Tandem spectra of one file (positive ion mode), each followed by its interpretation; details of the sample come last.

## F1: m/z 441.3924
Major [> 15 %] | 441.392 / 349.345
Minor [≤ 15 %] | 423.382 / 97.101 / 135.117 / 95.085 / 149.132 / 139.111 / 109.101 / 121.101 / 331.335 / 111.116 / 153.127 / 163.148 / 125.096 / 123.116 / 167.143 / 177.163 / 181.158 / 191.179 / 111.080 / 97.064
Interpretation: A weak lead: MG 24:1, C27H52O4, [M+H]+. Eluted at 10.8 min.
Assigned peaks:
- 95.085 C7H11+
- 97.064 C6H9O+
- 97.101 C7H13+
- 109.101 C8H13+
- 111.080 C7H11O+
- 111.116 C8H15+
- 121.101 C9H13+
- 123.116 C9H15+
- 125.096 C8H13O+
- 135.117 C10H15+
- 139.111 C9H15O+
- 149.132 C11H17+
- 153.127 C10H17O+
- 163.148 C12H19+
- 167.143 C11H19O+
- 177.163 C13H21+
- 181.158 C12H21O+
- 191.179 C14H23+
- 331.335 C24H43+
- 349.345 C24H45O+ (C3H8O3 lost)
- 423.382 C27H51O3+ (H2O lost)
- 441.392 C27H53O4+ (precursor)

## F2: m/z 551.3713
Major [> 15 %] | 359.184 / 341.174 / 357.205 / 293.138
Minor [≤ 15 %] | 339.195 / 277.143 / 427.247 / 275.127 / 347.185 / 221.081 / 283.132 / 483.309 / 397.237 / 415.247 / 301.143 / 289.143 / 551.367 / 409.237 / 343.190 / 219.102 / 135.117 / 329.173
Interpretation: Ion formula probably C35H51O5+. Class: Prenol lipids. Eluted at 11.0 min.
Assigned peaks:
- 135.117 C10H15+
- 219.102 C13H15O3+
- 221.081 C12H13O4+
- 275.127 C16H19O4+
- 277.143 C16H21O4+
- 283.132 C18H19O3+
- 289.143 C17H21O4+
- 293.138 C16H21O5+
- 301.143 C18H21O4+
- 339.195 C22H27O3+
- 341.174 C21H25O4+
- 343.190 C21H27O4+
- 347.185 C20H27O5+
- 357.205 C22H29O4+
- 359.184 C21H27O5+
- 397.237 C25H33O4+
- 409.237 C26H33O4+
- 415.247 C25H35O5+
- 427.247 C26H35O5+
- 483.309 C30H43O5+ (C5H8 lost)
- 551.367 C35H51O5+ (precursor)

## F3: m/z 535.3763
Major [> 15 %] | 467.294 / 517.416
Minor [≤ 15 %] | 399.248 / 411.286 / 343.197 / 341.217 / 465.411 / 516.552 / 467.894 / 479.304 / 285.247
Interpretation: Ion formula probably C35H51O4+. A better scan would help confirm this. Some main peaks are unassigned, so the spectrum may be mixed. Eluted at 10.7 min.

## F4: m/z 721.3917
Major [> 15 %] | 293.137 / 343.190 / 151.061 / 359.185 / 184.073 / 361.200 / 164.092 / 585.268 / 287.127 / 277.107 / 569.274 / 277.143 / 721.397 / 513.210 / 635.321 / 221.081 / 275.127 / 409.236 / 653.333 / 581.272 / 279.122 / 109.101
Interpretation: Low-mass fragments fit 164.092 C7H10N5+, 151.061 C6H7N4O+, 109.101 C8H13+. Eluted at 10.9 min.

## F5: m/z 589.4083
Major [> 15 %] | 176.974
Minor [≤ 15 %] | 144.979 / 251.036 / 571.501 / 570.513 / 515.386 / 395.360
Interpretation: Ion formula probably C30H62KO8+. Another ion of the same compound would help confirm this. Eluted at 10.8 min.

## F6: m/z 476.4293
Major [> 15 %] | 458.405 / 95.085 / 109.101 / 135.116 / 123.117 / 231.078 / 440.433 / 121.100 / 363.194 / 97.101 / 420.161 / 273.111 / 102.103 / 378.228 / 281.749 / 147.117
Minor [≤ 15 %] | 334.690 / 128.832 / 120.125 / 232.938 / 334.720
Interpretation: Low-mass fragments fit 135.116 C10H15+, 123.117 C9H15+, 121.100 C9H13+, 109.101 C8H13+, 97.101 C7H13+, 95.085 C7H11+. Eluted at 10.8 min.

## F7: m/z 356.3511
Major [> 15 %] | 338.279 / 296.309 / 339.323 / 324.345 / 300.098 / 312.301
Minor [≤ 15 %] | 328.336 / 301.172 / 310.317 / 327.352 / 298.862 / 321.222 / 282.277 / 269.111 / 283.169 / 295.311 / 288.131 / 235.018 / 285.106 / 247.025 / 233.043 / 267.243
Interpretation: Ion formula probably C22H46NO2+. Eluted at 10.9 min.

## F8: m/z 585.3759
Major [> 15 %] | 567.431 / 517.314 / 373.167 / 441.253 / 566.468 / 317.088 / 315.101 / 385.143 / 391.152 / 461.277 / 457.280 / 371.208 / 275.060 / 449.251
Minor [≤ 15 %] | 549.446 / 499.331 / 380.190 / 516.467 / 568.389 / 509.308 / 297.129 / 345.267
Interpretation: Ion formula probably C35H53O7+. A better scan would help confirm this. Some main peaks are unassigned, so the spectrum may be mixed. Eluted at 10.9 min.

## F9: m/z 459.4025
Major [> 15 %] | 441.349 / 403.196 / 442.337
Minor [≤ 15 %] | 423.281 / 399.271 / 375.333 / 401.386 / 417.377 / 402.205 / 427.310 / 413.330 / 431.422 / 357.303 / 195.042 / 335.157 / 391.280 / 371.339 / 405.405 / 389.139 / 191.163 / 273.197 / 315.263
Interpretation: Ion formula probably C27H55O5+. A better scan would help confirm this. Some main peaks are unassigned, so the spectrum may be mixed. Eluted at 10.9 min.

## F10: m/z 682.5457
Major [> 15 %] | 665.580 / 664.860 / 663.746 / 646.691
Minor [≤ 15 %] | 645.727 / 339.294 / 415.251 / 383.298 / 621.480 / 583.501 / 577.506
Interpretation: Reads as inorganic or metal-containing ion. Eluted at 10.7 min.

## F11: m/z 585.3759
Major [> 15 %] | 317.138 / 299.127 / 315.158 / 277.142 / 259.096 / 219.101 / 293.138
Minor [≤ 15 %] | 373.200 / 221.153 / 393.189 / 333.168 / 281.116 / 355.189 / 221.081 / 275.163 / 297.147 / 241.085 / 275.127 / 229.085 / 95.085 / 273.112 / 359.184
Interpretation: Ion formula probably C35H53O7+. Eluted at 10.9 min.
Assigned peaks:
- 95.085 C7H11+
- 219.101 C13H15O3+
- 221.081 C12H13O4+
- 221.153 C14H21O2+
- 229.085 C14H13O3+
- 241.085 C15H13O3+
- 259.096 C15H15O4+
- 273.112 C16H17O4+
- 275.127 C16H19O4+
- 275.163 C17H23O3+
- 277.142 C16H21O4+
- 281.116 C18H17O3+
- 293.138 C16H21O5+
- 297.147 C19H21O3+
- 299.127 C18H19O4+
- 315.158 C19H23O4+
- 317.138 C18H21O5+
- 333.168 C19H25O5+
- 355.189 C22H27O4+
- 359.184 C21H27O5+
- 373.200 C22H29O5+
- 393.189 C21H29O7+

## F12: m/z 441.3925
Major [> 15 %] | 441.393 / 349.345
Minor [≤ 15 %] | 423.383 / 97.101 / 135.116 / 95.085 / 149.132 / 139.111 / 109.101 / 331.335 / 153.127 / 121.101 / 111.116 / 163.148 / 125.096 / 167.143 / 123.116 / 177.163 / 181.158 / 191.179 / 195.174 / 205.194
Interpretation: A weak lead: MG 24:1, C27H52O4, [M+H]+. Eluted at 10.9 min.
Assigned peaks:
- 95.085 C7H11+
- 97.101 C7H13+
- 109.101 C8H13+
- 111.116 C8H15+
- 121.101 C9H13+
- 123.116 C9H15+
- 125.096 C8H13O+
- 135.116 C10H15+
- 139.111 C9H15O+
- 149.132 C11H17+
- 153.127 C10H17O+
- 163.148 C12H19+
- 167.143 C11H19O+
- 177.163 C13H21+
- 181.158 C12H21O+
- 191.179 C14H23+
- 195.174 C13H23O+
- 205.194 C15H25+
- 331.335 C24H43+
- 349.345 C24H45O+ (C3H8O3 lost)
- 423.383 C27H51O3+ (H2O lost)
- 441.393 C27H53O4+ (precursor)

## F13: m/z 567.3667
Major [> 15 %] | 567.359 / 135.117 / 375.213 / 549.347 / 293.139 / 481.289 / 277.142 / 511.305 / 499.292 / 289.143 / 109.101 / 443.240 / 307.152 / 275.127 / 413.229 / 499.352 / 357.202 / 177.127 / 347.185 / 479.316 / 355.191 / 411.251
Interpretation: Precursor loses C4H8 to 511.305. Low-mass fragments fit 135.117 C10H15+, 109.101 C8H13+. Eluted at 11.0 min.

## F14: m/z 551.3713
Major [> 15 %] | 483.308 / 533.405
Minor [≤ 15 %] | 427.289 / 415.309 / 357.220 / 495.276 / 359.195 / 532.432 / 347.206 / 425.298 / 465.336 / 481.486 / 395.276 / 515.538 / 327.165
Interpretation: Ion formula probably C35H51O5+. A better scan would help confirm this. Eluted at 11.0 min.
Assigned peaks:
- 483.308 C30H43O5+ (C5H8 lost)

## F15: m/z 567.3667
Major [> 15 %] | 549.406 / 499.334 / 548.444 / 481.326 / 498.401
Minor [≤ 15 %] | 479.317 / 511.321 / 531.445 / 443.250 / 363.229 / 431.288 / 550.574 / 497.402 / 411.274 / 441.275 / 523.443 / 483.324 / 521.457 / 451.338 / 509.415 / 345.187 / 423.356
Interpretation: Ion formula probably C35H51O6+. A better scan would help confirm this. Some main peaks are unassigned, so the spectrum may be mixed. Eluted at 11.0 min.

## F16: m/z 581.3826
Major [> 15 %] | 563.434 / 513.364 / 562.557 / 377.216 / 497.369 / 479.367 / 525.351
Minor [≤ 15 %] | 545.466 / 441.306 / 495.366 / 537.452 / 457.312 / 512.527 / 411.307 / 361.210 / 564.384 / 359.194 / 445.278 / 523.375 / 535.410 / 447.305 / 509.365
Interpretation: Ion formula probably C36H53O6+. A better scan would help confirm this. Some main peaks are unassigned, so the spectrum may be mixed. Eluted at 10.7 min.

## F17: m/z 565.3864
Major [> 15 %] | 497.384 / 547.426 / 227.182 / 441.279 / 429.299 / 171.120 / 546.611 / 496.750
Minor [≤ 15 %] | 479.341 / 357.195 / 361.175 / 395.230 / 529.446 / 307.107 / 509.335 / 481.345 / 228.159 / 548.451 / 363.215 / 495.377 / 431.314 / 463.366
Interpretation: Ion formula probably C36H53O5+. A better scan would help confirm this. Some main peaks are unassigned, so the spectrum may be mixed. Eluted at 10.9 min.

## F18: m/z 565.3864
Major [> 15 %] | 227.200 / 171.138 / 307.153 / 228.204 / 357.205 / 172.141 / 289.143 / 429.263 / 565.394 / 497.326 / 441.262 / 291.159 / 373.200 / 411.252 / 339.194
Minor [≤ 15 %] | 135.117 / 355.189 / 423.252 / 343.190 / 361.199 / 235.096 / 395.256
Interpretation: Ion formula probably C36H53O5+. Eluted at 10.9 min.
Assigned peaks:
- 135.117 C10H15+
- 171.138 C10H19O2+
- 227.200 C14H27O2+
- 235.096 C13H15O4+
- 289.143 C17H21O4+
- 291.159 C17H23O4+
- 307.153 C17H23O5+
- 339.194 C22H27O3+
- 343.190 C21H27O4+
- 355.189 C22H27O4+
- 357.205 C22H29O4+
- 361.199 C21H29O5+
- 373.200 C22H29O5+
- 395.256 C26H35O3+
- 411.252 C26H35O4+
- 423.252 C27H35O4+
- 429.263 C26H37O5+
- 441.262 C27H37O5+
- 497.326 C31H45O5+ (C5H8 lost)

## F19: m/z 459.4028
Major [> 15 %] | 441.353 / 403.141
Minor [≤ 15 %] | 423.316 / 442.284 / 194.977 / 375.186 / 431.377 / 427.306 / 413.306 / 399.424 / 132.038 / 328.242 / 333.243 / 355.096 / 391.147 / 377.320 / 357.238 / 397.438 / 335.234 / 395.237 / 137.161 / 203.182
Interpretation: Ion formula probably C27H55O5+. A better scan would help confirm this. Some main peaks are unassigned, so the spectrum may be mixed. Eluted at 10.8 min.

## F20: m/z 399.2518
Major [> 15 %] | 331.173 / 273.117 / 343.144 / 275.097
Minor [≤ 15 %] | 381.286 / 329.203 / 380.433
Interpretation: Composition C25H35O4+; not identified further. A better scan would help confirm this. Some main peaks are unassigned, so the spectrum may be mixed. Eluted at 11.0 min.

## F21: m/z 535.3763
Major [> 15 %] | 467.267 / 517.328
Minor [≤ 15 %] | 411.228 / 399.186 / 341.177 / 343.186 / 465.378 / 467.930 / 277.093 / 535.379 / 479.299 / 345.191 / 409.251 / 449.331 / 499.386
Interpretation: Ion formula probably C35H51O4+. A better scan would help confirm this. Some main peaks are unassigned, so the spectrum may be mixed. Eluted at 10.9 min.

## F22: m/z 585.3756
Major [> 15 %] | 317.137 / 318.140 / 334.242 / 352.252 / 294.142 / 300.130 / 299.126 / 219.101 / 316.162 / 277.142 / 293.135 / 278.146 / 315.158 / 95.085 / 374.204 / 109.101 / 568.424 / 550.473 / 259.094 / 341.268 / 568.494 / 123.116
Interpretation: Ion formula probably C35H53O7+. A better scan would help confirm this. Eluted at 10.7 min.

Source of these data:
Source given for the study: soil microbial community
Instrument: LTQ Orbitrap Velos Pro
Sample: time: 20 min after wet-up; treatment: rewetting with water to 19% gravimetric water; method: LC-MS/MS positive mode, reversed-phase lipidomics; material: arid grassland soil
Study: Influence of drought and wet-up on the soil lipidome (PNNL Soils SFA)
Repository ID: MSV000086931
